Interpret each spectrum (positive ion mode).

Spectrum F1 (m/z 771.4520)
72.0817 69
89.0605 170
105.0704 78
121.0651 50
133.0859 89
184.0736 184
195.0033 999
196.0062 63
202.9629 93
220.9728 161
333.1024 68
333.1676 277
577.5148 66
Fragments with one fitting formula: 121.0651 C8H9O+, 105.0704 C8H9+, 89.0605 C4H9O2+, 72.0817 C4H10N+. Eluted at 14.0 min.

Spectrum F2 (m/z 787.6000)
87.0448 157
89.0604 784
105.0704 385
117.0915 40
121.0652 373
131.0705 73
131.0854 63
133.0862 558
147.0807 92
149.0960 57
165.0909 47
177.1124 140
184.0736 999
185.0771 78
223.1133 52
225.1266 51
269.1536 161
Best ion formula, uncertain: C44H85NO8P+. The selected precursor is its M+1 isotope peak. (p = 0.63). Eluted at 14.0 min.

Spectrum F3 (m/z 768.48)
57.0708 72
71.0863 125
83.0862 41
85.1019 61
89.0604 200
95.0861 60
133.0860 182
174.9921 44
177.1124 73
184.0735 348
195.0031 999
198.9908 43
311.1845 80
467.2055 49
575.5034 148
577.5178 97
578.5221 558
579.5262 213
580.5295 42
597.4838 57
Fragments with one fitting formula: 95.0861 C7H11+, 89.0604 C4H9O2+, 85.1019 C6H13+, 71.0863 C5H11+, 57.0708 C4H9+. Eluted at 14.0 min.

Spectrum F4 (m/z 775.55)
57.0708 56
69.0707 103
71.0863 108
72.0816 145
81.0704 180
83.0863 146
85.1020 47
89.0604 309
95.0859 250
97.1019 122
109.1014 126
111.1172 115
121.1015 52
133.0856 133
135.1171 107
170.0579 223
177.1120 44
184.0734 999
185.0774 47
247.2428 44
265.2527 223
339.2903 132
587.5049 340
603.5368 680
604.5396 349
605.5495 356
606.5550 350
Fragments with one fitting formula: 135.1171 C10H15+, 121.1015 C9H13+, 111.1172 C8H15+, 109.1014 C8H13+, 97.1019 C7H13+, 95.0859 C7H11+, 89.0604 C4H9O2+, 83.0863 C6H11+, 81.0704 C6H9+, 72.0816 C4H10N+, 71.0863 C5H11+, 69.0707 C5H9+. Eluted at 14.1 min.

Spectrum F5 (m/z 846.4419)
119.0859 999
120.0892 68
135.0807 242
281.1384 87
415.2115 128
Fragments with one fitting formula: 135.0807 C9H11O+, 119.0859 C9H11+. Eluted at 14.3 min.

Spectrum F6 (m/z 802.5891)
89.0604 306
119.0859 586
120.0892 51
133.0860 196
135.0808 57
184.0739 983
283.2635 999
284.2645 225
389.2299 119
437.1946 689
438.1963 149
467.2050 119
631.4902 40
Fragments with one fitting formula: 135.0808 C9H11O+, 119.0859 C9H11+, 89.0604 C4H9O2+. Eluted at 14.3 min.

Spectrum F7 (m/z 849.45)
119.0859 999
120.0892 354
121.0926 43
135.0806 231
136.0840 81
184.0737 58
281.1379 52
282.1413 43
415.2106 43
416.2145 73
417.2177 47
Fragments with one fitting formula: 135.0806 C9H11O+, 119.0859 C9H11+. Eluted at 14.4 min.

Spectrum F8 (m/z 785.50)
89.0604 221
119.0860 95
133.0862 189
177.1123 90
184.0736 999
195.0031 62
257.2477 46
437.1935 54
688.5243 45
Fragments with one fitting formula: 133.0862 C6H13O3+, 119.0860 C9H11+, 89.0604 C4H9O2+. Eluted at 14.4 min.

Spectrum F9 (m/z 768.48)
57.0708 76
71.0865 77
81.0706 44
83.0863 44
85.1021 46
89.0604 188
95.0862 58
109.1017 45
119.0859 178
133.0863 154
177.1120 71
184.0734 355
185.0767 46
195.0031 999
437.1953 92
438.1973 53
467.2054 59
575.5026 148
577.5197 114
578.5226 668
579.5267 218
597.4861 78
Fragments with one fitting formula: 133.0863 C6H13O3+, 119.0859 C9H11+, 95.0862 C7H11+, 89.0604 C4H9O2+. Eluted at 14.4 min.

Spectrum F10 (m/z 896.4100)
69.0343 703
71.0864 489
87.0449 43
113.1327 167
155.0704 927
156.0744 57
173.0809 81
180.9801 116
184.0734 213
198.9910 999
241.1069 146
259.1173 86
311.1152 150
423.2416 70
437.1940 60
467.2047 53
Fragments with one fitting formula: 113.1327 C8H17+, 71.0864 C5H11+, 69.0343 C4H5O+. Eluted at 14.5 min.

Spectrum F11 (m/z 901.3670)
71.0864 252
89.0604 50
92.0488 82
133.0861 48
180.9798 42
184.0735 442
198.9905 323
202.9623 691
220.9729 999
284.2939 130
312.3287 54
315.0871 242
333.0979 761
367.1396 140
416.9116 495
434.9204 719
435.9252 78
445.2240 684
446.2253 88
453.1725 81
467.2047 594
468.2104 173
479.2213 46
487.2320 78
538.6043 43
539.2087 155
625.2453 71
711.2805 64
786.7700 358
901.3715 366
Fragments with one fitting formula: 89.0604 C4H9O2+, 71.0864 C5H11+. Eluted at 14.5 min.

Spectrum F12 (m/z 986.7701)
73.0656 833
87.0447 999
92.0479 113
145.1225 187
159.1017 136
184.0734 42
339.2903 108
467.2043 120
Fragments with one fitting formula: 145.1225 C8H17O2+, 87.0447 C4H7O2+, 73.0656 C4H9O+. Eluted at 14.5 min.

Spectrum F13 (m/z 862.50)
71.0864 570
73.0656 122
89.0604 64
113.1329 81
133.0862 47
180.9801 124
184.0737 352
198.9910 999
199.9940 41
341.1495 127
Fragments with one fitting formula: 113.1329 C8H17+, 89.0604 C4H9O2+, 73.0656 C4H9O+, 71.0864 C5H11+. Eluted at 14.5 min.

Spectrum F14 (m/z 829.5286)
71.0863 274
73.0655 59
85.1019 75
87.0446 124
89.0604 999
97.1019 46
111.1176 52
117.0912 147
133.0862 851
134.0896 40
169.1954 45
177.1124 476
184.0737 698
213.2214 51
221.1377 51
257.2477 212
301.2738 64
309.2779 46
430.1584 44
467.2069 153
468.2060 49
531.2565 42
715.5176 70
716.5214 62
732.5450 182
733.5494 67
Fragments with one fitting formula: 133.0862 C6H13O3+, 117.0912 C6H13O2+, 111.1176 C8H15+, 89.0604 C4H9O2+, 87.0446 C4H7O2+, 85.1019 C6H13+, 73.0655 C4H9O+, 71.0863 C5H11+. Eluted at 14.6 min.

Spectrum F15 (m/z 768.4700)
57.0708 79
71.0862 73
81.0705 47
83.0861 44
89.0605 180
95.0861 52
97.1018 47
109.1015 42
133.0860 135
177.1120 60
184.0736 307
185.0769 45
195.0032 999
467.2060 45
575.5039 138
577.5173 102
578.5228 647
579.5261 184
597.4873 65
Fragments with one fitting formula: 95.0861 C7H11+, 89.0605 C4H9O2+, 71.0862 C5H11+. Eluted at 14.6 min.

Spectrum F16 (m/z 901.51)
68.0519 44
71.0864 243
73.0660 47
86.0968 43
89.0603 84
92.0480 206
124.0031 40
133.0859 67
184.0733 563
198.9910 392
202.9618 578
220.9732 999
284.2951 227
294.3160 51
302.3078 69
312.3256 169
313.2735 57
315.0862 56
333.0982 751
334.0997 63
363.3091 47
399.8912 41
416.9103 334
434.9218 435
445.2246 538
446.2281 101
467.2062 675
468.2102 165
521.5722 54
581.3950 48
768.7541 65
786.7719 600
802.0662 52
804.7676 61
Fragments with one fitting formula: 89.0603 C4H9O2+, 71.0864 C5H11+. Eluted at 14.6 min.

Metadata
Organism or sample type: Nostoc punctiforme
Acquired on: Q Exactive
Preparation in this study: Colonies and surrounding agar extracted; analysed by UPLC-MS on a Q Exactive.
Sample: genotype: wild type; strain: ATCC 29133 (PCC 73102)
Study: Nostoc punctiforme ATCC 29133
